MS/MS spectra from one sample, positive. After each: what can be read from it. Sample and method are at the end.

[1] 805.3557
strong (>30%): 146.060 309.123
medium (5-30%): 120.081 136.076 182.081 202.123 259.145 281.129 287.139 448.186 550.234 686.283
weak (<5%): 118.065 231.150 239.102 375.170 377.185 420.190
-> By mass alone: 136.076 C8H10NO+, 120.081 C8H10N+. Formula: undetermined. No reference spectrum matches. Elutes at 4.9 min.

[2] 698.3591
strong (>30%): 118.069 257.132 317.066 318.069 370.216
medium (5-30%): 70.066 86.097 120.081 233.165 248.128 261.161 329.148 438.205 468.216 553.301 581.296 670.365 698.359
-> Ion formula probably C31H56NO16+. This scan alone may not settle the call. Elutes at 5.3 min.
Assigned peaks: m/z 248.128 C14H18NO3+; m/z 257.132 C20H17+; m/z 317.066 C16H13O7+; m/z 370.216 C26H28NO+; m/z 553.301 C29H45O10+; m/z 581.296 C30H45O11+; m/z 670.365 C30H56NO15+ (loss of CO); m/z 698.359 precursor

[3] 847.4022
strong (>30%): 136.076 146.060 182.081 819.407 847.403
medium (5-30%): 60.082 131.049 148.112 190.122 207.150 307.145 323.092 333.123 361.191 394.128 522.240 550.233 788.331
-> Mass differences fit CO to 819.407, C3H9N to 788.331. By mass alone: 148.112 C10H14N+, 136.076 C8H10NO+, 60.082 C3H10N+. Formula: undetermined. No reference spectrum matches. Elutes at 5.2 min.

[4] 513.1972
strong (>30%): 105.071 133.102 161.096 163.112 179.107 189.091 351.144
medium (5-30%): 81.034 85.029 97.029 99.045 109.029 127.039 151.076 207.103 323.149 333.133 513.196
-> Ion formula probably C24H33O12+. Elutes at 5.0 min.
Assigned peaks: m/z 81.034 C5H5O+; m/z 85.029 C4H5O2+; m/z 97.029 C5H5O2+; m/z 99.045 C5H7O2+; m/z 105.071 C8H9+; m/z 109.029 C6H5O2+; m/z 127.039 C6H7O3+; m/z 133.102 C10H13+; m/z 151.076 C9H11O2+; m/z 161.096 C11H13O+; m/z 163.112 C11H15O+; m/z 179.107 C11H15O2+; m/z 189.091 C12H13O2+; m/z 207.103 C12H15O3+; m/z 323.149 C17H23O6+; m/z 333.133 C18H21O6+; m/z 351.144 C18H23O7+; m/z 513.196 precursor

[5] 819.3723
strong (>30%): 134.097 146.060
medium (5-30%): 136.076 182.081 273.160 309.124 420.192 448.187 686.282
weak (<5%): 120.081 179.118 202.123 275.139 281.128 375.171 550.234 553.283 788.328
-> By mass alone: 136.076 C8H10NO+, 134.097 C9H12N+. Formula: undetermined. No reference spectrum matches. Elutes at 5.0 min.

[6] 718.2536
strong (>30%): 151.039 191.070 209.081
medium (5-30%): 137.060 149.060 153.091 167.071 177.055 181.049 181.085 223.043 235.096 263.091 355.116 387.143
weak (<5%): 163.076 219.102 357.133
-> Tentative formulas, best first: C29H45NNaO18+, score 0.18. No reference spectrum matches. Elutes at 4.9 min.

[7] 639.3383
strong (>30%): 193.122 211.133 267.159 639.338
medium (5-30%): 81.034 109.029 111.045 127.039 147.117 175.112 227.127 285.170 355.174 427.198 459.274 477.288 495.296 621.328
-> Mass differences fit C6H10O5 to 477.288, C6H12O6 to 459.274. Tentative formulas, best first: C33H51O12+, score 0.87. Top candidate: [M+H]+ of C33H50O12. If C33H51O12+: fragments: 621.328 C33H49O11+, 495.296 C27H43O8+, 477.288 C27H41O7+, 459.274 C27H39O6+, 427.198 C21H31O9+, 355.174 C18H27O7+, 285.170 C15H25O5+, 267.159 C15H23O4+, 227.127 C12H19O4+, 211.133 C12H19O3+, 193.122 C12H17O2+, 175.112 C12H15O+, 147.117 C11H15+, 127.039 C6H7O3+, 111.045 C6H7O2+, 109.029 C6H5O2+, 81.034 C5H5O+. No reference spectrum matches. Elutes at 5.5 min.

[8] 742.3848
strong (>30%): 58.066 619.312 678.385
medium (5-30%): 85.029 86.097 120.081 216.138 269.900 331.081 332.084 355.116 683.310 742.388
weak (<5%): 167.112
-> Ion formula probably C33H60NO17+. This scan alone may not settle the call. Elutes at 5.0 min.

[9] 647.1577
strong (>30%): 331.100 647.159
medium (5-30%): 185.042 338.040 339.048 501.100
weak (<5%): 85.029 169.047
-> Likely isorhamnetin-3-O-rutinoside, COc1cc(-c2oc3cc(O)cc(O)c3c(=O)c2OC2OC(COC3OC(C)C(O)C(O)C3O)C(O)C(O)C2O)ccc1O or a close isomer (C28H32O16, [M+Na]+). Elutes at 5.0 min.
Assigned peaks: m/z 185.042 C6H10NaO5+; m/z 331.100 C12H20NaO9+; m/z 339.048 C16H12NaO7+; m/z 501.100 C22H22NaO12+; m/z 647.159 precursor

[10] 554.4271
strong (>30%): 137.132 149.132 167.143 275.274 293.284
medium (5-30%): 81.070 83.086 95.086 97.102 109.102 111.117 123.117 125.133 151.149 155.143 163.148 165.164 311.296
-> Likely formula C28H56O9 ([M+NH4]+, ion C28H60NO9+). Elutes at 5.5 min.
Assigned peaks: m/z 81.070 C6H9+; m/z 83.086 C6H11+; m/z 95.086 C7H11+; m/z 97.102 C7H13+; m/z 109.102 C8H13+; m/z 111.117 C8H15+; m/z 123.117 C9H15+; m/z 125.133 C9H17+; m/z 137.132 C10H17+; m/z 149.132 C11H17+; m/z 151.149 C11H19+; m/z 155.143 C10H19O+; m/z 163.148 C12H19+; m/z 165.164 C12H21+; m/z 167.143 C11H19O+; m/z 275.274 C20H35+; m/z 293.284 C20H37O+

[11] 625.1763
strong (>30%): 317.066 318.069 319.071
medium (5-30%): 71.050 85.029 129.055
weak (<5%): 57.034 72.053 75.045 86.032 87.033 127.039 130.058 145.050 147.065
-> The ion is C28H33O16+. Elutes at 5.0 min.
Assigned peaks: m/z 71.050 C4H7O+; m/z 85.029 C4H5O2+; m/z 129.055 C6H9O3+; m/z 317.066 C16H13O7+

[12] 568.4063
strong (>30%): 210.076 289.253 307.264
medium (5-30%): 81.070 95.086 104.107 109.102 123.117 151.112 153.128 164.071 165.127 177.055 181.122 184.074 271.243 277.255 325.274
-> By mass alone: 153.128 C10H17O+, 151.112 C10H15O+, 123.117 C9H15+, 109.102 C8H13+, 104.107 C5H14NO+, 95.086 C7H11+, 81.070 C6H9+. Formula: undetermined. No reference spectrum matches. Elutes at 5.0 min.

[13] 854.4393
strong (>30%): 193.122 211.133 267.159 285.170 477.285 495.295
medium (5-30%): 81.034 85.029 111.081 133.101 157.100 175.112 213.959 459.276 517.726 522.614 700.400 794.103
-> Ion formula probably C39H68NO19+. Elutes at 5.5 min.
Assigned peaks: m/z 81.034 C5H5O+; m/z 85.029 C4H5O2+; m/z 111.081 C7H11O+; m/z 133.101 C10H13+; m/z 175.112 C12H15O+; m/z 193.122 C12H17O2+; m/z 211.133 C12H19O3+; m/z 267.159 C15H23O4+; m/z 285.170 C15H25O5+; m/z 459.276 C27H39O6+; m/z 477.285 C27H41O7+; m/z 495.295 C27H43O8+

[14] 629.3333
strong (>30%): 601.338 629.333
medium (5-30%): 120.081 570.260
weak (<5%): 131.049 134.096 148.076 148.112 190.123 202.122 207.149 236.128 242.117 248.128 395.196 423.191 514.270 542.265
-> Ion formula probably C36H45N4O6+. Elutes at 5.1 min.
Assigned peaks: m/z 120.081 C8H10N+; m/z 207.149 C12H19N2O+; m/z 248.128 C14H18NO3+; m/z 395.196 C23H27N2O4+; m/z 542.265 C32H36N3O5+ (loss of C4H9NO); m/z 570.260 C33H36N3O6+ (loss of C3H9N); m/z 601.338 C35H45N4O5+ (loss of CO); m/z 629.333 precursor

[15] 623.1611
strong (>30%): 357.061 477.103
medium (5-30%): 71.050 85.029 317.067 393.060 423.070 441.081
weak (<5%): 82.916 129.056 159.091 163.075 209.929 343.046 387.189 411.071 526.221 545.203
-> Likely formula C28H30O16 ([M+H]+, ion C28H31O16+). Likely class: Flavonoids. Elutes at 4.9 min.
Assigned peaks: m/z 71.050 C4H7O+; m/z 85.029 C4H5O2+; m/z 317.067 C16H13O7+; m/z 343.046 C17H11O8+; m/z 357.061 C18H13O8+; m/z 441.081 C22H17O10+; m/z 477.103 C22H21O12+

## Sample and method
Source: Celosia argentea
MS platform: Orbitrap Fusion
Study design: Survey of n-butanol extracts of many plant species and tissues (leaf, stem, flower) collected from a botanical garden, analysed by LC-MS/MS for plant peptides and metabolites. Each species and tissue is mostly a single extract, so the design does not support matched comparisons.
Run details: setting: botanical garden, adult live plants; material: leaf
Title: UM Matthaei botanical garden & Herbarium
